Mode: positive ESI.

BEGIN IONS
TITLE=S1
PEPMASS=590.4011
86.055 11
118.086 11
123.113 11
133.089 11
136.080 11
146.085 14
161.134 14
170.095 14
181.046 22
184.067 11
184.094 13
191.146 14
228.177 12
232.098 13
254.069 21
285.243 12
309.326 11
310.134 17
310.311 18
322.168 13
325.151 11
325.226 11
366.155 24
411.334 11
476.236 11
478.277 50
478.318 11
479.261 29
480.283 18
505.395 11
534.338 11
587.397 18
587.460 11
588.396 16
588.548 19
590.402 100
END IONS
Mass differences fit C4H8 to 534.338. By mass alone: 118.086 C5H12NO2+. Formula: undetermined. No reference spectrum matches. tR 573 s.

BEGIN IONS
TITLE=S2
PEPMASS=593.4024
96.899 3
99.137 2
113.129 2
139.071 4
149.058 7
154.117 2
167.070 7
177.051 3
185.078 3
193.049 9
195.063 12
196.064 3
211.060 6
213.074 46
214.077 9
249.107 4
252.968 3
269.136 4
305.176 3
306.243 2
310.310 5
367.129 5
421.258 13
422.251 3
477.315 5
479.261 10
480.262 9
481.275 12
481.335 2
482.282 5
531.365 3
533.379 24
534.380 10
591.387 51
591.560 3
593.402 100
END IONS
Composition C32H58NaO8+; not identified further. Class: Carboxylic acids and derivatives. tR 609 s.
Peak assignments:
  m/z 167.070 C9H11O3+
  m/z 177.051 C8H10NaO3+
  m/z 185.078 C7H14NaO4+
  m/z 193.049 C10H9O4+
  m/z 211.060 C10H11O5+
  m/z 249.107 C12H18NaO4+
  m/z 305.176 C18H25O4+
  m/z 421.258 C22H38NaO6+
  m/z 477.315 C26H46NaO6+
  m/z 479.261 C24H40NaO8+
  m/z 481.275 C24H42NaO8+
  m/z 533.379 C30H54NaO6+ loss of C2H4O2
  m/z 593.402 C32H58NaO8+ precursor

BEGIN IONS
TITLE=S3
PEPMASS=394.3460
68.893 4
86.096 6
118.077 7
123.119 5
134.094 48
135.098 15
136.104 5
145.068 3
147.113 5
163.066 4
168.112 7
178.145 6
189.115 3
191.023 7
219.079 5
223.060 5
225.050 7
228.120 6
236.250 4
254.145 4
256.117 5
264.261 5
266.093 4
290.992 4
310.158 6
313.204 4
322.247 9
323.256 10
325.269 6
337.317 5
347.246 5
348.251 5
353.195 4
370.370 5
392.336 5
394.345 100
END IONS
Composition C28H44N+; not identified further. A better scan would help confirm this. tR 634 s.

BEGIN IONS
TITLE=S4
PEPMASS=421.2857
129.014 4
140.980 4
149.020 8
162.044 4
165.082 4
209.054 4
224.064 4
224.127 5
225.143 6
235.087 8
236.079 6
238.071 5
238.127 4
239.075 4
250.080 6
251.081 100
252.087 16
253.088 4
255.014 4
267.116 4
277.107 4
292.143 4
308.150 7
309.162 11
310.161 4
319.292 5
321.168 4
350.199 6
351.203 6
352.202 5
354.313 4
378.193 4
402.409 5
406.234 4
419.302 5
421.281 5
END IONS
Likely formula C27H36N2O2 ([M+H]+, ion C27H37N2O2+). Class: Anthracenes. tR 622 s.
Candidates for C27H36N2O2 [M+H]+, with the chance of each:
  1-(2-ethylhexylamino)-4-(pentylamino)anthracene-9,10-dione, CCCCCNc1ccc(NCC(CC)CCCC)c2c1C(=O)c1ccccc1C2=O: 0.38
  CCCCC(CC)CNc1ccc(NCCC(C)C)c2c1C(=O)c1ccccc1C2=O: 0.11
  something else: 0.51
Peak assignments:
  m/z 235.087 C15H11N2O+
  m/z 251.081 C15H11N2O2+
  m/z 351.203 C22H27N2O2+ loss of C5H10
  m/z 421.281 C27H37N2O2+ precursor

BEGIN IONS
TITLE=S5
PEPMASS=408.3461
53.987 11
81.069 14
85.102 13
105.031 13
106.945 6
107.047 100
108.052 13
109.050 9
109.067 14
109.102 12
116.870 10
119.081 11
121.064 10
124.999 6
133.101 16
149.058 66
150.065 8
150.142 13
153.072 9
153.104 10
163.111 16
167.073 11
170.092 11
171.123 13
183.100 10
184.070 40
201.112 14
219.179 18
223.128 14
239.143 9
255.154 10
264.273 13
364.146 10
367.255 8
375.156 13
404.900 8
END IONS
By mass alone: 133.101 C10H13+, 109.102 C8H13+. Formula: undetermined. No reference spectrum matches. tR 576 s.

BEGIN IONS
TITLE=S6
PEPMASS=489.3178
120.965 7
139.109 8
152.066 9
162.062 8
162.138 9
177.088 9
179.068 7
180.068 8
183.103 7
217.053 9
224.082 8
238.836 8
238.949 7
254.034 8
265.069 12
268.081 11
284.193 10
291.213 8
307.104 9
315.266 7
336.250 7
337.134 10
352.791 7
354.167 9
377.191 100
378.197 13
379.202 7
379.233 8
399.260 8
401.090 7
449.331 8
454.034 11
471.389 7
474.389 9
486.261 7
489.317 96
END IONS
Ion formula probably C27H46NaO6+. Another ion of the same compound would help confirm this. tR 561 s.
Peak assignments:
  m/z 139.109 C7H16NaO+
  m/z 177.088 C9H14NaO2+
  m/z 183.103 C10H15O3+
  m/z 377.191 C19H30NaO6+
  m/z 489.317 C27H46NaO6+ precursor

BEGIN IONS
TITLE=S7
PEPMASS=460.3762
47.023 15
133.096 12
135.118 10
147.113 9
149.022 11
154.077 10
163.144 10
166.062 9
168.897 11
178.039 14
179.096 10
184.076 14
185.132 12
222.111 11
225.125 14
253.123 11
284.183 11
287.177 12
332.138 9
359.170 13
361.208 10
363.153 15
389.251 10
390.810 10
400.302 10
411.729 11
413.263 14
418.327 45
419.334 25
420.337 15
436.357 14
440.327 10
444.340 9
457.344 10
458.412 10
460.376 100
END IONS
Mass differences fit C3H6 to 418.327. By mass alone: 135.118 C10H15+. Formula: undetermined. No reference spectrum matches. tR 600 s.

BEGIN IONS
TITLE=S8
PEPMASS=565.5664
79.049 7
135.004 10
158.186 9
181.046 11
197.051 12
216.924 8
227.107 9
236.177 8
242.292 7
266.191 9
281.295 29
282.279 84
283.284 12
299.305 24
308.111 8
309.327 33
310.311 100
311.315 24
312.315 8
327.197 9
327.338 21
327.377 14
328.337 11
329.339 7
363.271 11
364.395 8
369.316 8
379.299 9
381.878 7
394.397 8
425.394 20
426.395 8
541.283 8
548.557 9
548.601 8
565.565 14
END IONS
Ion formula probably C36H73N2O2+. tR 626 s.
Candidates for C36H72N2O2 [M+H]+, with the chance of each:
  N-[2-(hexadecanoylamino)ethyl]octadecanamide, CCCCCCCCCCCCCCCCCC(=O)NCCNC(=O)CCCCCCCCCCCCCCC: 0.33
  N-[4-(hexadecanoylamino)butyl]hexadecanamide, CCCCCCCCCCCCCCCC(=O)NCCCCNC(=O)CCCCCCCCCCCCCCC: 0.08
  something else: 0.59
Peak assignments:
  m/z 281.295 C18H37N2+
  m/z 282.279 C18H36NO+
  m/z 299.305 C18H39N2O+
  m/z 309.327 C20H41N2+
  m/z 310.311 C20H40NO+
  m/z 327.338 C20H43N2O+
  m/z 329.339 C21H45O2+
  m/z 364.395 C25H50N+
  m/z 565.565 C36H73N2O2+ precursor

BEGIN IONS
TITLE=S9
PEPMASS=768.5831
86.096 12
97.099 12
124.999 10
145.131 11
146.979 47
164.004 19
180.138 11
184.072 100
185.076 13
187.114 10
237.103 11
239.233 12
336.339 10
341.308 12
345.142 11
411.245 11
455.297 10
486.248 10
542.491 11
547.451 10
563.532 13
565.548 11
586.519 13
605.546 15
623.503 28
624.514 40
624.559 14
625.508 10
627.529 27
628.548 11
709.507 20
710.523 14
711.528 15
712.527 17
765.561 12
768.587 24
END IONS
Mass differences fit C3H9N to 709.507. By mass alone: 86.096 C5H12N+. Formula: undetermined. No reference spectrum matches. tR 547 s.

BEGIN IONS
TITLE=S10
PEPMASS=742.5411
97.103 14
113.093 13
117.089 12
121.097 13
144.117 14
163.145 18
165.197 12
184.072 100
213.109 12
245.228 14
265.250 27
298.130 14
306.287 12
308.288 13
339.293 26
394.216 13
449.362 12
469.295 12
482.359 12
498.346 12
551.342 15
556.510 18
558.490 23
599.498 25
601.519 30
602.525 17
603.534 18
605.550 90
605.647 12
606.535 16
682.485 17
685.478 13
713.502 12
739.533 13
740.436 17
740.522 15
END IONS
Ion formula probably C41H77NO8P+. tR 571 s.
Peak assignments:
  m/z 265.250 C18H33O+
  m/z 449.362 C28H49O4+
  m/z 482.359 C24H53NO6P+
  m/z 556.510 C37H66NO2+
  m/z 601.519 C39H69O4+
  m/z 602.525 C35H73NO4P+
  m/z 603.534 C39H71O4+
  m/z 605.550 C39H73O4+
  m/z 685.478 C38H70O8P+ loss of C3H7N

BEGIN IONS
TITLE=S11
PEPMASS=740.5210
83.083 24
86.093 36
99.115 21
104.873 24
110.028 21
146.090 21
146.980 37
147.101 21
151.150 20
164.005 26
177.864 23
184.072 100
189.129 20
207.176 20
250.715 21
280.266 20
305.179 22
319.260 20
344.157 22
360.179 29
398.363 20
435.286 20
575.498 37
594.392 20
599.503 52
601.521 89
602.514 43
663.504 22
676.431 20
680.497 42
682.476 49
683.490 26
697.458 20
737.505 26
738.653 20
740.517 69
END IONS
Ion formula probably C41H75NO8P+. Class: Glycerophospholipids. tR 572 s.
Peak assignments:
  m/z 99.115 C7H15+
  m/z 147.101 C7H15O3+
  m/z 319.260 C21H35O2+
  m/z 398.363 C24H48NO3+
  m/z 435.286 C22H44O6P+
  m/z 594.392 C33H57NO6P+
  m/z 599.503 C39H67O4+
  m/z 601.521 C39H69O4+
  m/z 602.514 C38H68NO4+
  m/z 680.497 C39H71NO6P+ loss of C2H4O2
  m/z 682.476 C38H69NO7P+ loss of C3H6O
  m/z 740.517 C41H75NO8P+ precursor

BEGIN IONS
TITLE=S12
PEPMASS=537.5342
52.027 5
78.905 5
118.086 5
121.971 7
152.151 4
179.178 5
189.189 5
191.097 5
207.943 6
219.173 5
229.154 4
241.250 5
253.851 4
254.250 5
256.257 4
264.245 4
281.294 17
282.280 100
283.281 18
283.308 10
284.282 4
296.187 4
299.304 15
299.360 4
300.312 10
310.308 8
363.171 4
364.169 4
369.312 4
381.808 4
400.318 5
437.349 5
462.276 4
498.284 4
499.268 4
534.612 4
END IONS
Ion formula probably C34H69N2O2+. tR 631 s.
Candidates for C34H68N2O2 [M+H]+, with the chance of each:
  N-[2-(hexadecanoylamino)ethyl]hexadecanamide, CCCCCCCCCCCCCCCC(=O)NCCNC(=O)CCCCCCCCCCCCCCC: 0.31
  something else: 0.69
Peak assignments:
  m/z 118.086 C5H12NO2+
  m/z 179.178 C13H23+
  m/z 219.173 C15H23O+
  m/z 241.250 C16H33O+
  m/z 281.294 C18H37N2+
  m/z 282.280 C18H36NO+
  m/z 283.308 C18H39N2+
  m/z 299.304 C18H39N2O+
  m/z 310.308 C20H40NO+

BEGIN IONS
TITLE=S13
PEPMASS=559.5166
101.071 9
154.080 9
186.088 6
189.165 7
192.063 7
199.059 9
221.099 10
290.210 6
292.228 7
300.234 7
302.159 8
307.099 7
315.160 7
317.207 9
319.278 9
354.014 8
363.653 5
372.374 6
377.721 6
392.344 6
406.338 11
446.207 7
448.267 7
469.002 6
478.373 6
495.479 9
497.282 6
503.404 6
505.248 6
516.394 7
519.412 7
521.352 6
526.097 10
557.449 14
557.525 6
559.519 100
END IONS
Composition C34H68N2NaO2+; not identified further. Another ion of the same compound would help confirm this. tR 629 s.

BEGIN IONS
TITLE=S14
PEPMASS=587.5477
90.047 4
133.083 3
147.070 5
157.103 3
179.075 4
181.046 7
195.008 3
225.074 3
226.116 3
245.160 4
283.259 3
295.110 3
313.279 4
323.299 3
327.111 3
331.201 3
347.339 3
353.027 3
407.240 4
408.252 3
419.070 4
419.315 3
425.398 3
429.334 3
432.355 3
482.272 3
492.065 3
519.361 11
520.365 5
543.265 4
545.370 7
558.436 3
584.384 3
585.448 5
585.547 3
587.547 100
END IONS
Composition C36H72N2NaO2+; not identified further. Another ion of the same compound would help confirm this. tR 629 s.

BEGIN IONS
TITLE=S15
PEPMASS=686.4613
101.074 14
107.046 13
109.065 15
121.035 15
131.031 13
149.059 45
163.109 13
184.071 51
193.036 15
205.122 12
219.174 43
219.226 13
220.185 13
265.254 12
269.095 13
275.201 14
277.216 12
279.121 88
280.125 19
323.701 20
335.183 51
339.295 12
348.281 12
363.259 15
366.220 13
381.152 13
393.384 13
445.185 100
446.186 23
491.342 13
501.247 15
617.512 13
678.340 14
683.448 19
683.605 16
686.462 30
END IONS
Candidate ion formulas, none certain: C40H64NO8+ 0.16. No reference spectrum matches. tR 557 s.

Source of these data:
Species named by the depositors: Homo sapiens
Instrument: maXis
Preparation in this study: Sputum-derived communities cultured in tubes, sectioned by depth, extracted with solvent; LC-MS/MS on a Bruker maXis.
Treatment: untreated
Material: sputum culture section
Data set: 3D WinCF Tubes
Tags: cystic fibrosis
